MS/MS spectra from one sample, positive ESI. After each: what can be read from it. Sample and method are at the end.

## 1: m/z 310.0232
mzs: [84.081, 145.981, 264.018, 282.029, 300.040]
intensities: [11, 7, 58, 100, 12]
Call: Neutral losses: CO to 282.029, CH2O2 to 264.018. Fragments with one fitting formula: 84.081 C5H10N+. Ranked ion formulas (unconfirmed): C9H12NO9S+, score 0.15. Elutes at 90 s.

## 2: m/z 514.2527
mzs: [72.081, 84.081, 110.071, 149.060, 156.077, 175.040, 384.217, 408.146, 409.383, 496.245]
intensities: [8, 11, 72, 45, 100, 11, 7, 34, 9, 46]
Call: Fragments with one fitting formula: 156.077 C6H10N3O2+, 110.071 C5H8N3+, 84.081 C5H10N+, 72.081 C4H10N+. Commonly read as 110.071 (histidine immonium), though other structures fit. Elutes at 154 s.

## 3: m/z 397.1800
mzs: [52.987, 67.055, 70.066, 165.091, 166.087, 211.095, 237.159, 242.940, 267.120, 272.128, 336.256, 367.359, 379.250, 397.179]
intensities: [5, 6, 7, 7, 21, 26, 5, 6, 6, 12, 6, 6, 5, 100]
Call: Fragments with one fitting formula: 166.087 C9H12NO2+, 70.066 C4H8N+. Commonly read as 70.066 (proline immonium), though other structures fit. Elutes at 225 s.

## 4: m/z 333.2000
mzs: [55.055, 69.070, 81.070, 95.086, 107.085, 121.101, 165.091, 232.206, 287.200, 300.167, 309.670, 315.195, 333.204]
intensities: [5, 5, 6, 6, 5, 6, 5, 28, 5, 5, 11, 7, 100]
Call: Fragments with one fitting formula: 121.101 C9H13+, 107.085 C8H11+, 95.086 C7H11+, 81.070 C6H9+, 69.070 C5H9+, 55.055 C4H7+. Elutes at 311 s.

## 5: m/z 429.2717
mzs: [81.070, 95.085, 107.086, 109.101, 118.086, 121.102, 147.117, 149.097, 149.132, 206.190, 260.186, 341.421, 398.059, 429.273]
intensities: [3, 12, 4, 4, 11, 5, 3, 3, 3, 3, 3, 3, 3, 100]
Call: Fragments with one fitting formula: 149.132 C11H17+, 149.097 C10H13O+, 121.102 C9H13+, 118.086 C5H12NO2+, 109.101 C8H13+, 107.086 C8H11+, 95.085 C7H11+, 81.070 C6H9+. Ranked ion formulas (unconfirmed): C18H42N2O7P+, score 0.52. Top candidate: [M+H]+ of C18H41N2O7P. Elutes at 329 s.

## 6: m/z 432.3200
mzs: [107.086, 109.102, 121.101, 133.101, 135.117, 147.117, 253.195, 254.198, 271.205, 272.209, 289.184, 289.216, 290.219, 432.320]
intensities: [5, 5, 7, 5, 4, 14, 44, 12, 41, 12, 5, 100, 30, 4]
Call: Tentative composition C27H43O4+. What was isolated is the M+1 isotope of that ion. Elutes at 349 s.

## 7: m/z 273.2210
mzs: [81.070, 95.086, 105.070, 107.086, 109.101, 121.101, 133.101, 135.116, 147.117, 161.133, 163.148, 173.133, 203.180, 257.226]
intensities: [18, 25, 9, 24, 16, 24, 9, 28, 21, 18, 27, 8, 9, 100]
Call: Composition C19H29O+; not identified further. Elutes at 427 s.

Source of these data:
Sample origin: Mus musculus
Mass spectrometer: Q Exactive
Sample: time: surgery; method: C18 reverse phase, positive mode, Q Exactive; extract: methanol-water (1:1); sleep: ad libitum; strain: C57BL/6N; material: stool; treatment: BBS (control); latitude and longitude as deposited: 42.06 N, 87.67 W
Project: ONR Primary - Stool
